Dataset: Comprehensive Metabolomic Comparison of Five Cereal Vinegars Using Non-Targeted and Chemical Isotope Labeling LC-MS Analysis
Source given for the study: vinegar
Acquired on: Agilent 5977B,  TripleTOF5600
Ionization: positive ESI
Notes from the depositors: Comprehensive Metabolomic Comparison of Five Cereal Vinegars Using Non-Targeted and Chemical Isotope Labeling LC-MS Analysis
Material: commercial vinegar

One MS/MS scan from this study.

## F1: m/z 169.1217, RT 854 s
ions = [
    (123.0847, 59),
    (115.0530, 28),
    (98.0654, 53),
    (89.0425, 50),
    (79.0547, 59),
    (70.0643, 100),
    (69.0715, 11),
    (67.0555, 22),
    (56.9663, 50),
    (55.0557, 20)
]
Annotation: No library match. No formula scored well. Fragments with one fitting formula: 79.0547 C6H7+, 67.0555 C5H7+.
